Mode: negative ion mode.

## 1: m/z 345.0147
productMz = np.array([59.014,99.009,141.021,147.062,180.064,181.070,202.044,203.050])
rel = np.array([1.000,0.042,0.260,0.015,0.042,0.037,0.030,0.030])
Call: Likely salt cluster ion: C8H13O9Na4-. Elutes at 5.0 min.

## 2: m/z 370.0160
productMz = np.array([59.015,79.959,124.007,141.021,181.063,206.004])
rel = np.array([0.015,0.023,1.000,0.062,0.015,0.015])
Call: Candidate ion formulas, none certain: C13H12N3O6S2- (score 0.27, explains 100%). Elutes at 5.0 min.

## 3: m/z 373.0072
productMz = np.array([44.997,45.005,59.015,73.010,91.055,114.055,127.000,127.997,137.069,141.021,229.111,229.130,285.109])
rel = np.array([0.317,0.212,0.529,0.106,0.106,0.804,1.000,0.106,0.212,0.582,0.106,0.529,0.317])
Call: Fragments with one fitting formula: 91.055 C7H7-, 59.015 C2H3O2-. Elutes at 5.0 min.

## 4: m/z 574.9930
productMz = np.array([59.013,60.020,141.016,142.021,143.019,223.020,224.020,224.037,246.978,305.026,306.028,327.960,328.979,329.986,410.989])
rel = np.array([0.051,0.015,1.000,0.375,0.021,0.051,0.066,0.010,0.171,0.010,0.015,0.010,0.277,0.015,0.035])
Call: Likely inorganic or metal-containing ion. Elutes at 5.0 min.

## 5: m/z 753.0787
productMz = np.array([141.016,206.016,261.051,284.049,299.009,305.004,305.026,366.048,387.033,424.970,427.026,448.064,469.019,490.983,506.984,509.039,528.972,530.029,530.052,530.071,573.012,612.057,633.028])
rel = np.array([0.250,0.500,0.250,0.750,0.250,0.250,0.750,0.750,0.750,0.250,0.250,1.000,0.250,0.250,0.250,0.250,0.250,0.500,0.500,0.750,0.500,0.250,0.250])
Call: Neutral losses: C2H8NO4P to 612.057, C6H12O6 to 573.012. Elutes at 5.1 min.

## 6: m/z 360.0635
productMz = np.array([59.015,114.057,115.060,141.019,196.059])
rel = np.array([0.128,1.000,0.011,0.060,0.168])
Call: Fragments with one fitting formula: 114.057 C5H8NO2-, 59.015 C2H3O2-. Candidate ion formulas, none certain: C17H15NO6P- (score 0.24, explains 95%). Elutes at 5.1 min.

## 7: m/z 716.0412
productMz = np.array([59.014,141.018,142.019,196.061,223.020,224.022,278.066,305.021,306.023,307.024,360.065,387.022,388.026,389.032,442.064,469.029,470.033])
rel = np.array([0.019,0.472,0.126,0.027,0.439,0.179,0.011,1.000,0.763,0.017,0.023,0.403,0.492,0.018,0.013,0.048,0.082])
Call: Candidate ion formulas, none certain: C26H24NO19P2- (score 0.22, explains 100%). Elutes at 5.1 min.

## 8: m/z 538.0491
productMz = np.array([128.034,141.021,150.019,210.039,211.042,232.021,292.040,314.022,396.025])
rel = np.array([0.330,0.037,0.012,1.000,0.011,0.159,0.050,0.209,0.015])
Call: Candidate ion formulas, none certain: C18H20NO16S- (score 0.11, explains 100%). Elutes at 5.1 min.

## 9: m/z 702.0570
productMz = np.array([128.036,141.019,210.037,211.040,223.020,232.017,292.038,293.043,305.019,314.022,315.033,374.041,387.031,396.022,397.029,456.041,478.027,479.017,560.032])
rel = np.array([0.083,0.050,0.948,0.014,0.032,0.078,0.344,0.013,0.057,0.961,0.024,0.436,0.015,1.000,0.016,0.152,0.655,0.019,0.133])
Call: Candidate ion formulas, none certain: C29H20NO20- (score 0.10, explains 100%). Elutes at 5.1 min.

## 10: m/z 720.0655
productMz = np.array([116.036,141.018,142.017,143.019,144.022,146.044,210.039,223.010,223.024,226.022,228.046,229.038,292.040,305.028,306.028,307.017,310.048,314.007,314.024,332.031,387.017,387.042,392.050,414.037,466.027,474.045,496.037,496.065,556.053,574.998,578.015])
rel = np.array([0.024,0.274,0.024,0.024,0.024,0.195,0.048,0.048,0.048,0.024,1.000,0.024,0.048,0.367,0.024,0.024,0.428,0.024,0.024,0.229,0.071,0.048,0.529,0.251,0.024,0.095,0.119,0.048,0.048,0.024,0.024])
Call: Candidate ion formulas, none certain: C22H27NO24P- (score 0.11, explains 100%). Elutes at 5.2 min.

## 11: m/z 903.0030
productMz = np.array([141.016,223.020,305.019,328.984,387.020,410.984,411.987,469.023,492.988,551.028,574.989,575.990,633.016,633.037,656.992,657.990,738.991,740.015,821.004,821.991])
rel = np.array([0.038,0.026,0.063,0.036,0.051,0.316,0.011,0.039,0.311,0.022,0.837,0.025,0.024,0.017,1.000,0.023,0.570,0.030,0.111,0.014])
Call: Likely salt cluster ion: C20H31O22F3Na8K-. Elutes at 5.2 min.

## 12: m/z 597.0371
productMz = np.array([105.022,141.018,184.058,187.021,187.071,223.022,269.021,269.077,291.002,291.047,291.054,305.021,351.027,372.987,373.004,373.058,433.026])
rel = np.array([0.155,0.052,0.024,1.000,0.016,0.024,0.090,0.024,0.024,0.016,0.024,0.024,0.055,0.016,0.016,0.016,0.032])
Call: Likely salt cluster ion: C15H23O16Na6-. Elutes at 5.3 min.

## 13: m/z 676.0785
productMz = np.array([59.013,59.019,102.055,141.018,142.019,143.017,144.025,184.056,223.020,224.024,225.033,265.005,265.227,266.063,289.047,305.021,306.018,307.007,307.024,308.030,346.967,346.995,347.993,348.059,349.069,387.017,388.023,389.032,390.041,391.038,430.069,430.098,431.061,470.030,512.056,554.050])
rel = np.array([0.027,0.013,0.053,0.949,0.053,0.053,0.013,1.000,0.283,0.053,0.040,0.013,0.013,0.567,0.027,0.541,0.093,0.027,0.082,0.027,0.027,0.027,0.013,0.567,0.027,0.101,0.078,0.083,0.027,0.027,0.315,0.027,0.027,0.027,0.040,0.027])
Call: Fragments with one fitting formula: 102.055 C4H8NO2-. Candidate ion formulas, none certain: C20H28N3O19P2- (score 0.34, explains 100%). Elutes at 5.3 min.

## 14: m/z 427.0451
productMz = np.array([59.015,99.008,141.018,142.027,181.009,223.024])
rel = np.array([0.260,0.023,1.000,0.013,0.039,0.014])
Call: Fragments with one fitting formula: 59.015 C2H3O2-. Candidate ion formulas, none certain: C21H15O8S- (score 0.14, explains 100%). Elutes at 5.3 min.

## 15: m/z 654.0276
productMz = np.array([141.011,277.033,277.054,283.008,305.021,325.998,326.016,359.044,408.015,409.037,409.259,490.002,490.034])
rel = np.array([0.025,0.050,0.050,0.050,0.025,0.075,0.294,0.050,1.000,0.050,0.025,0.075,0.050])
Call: Candidate ion formulas, none certain: C28H17NO16P- (score 0.11, explains 96%). Elutes at 5.4 min.

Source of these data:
Species: Homo sapiens
Acquired on: ABI Sciex 6600 TripleTOF
Genotype: circLARP2 knockout
Material: Cultured cells
Strain: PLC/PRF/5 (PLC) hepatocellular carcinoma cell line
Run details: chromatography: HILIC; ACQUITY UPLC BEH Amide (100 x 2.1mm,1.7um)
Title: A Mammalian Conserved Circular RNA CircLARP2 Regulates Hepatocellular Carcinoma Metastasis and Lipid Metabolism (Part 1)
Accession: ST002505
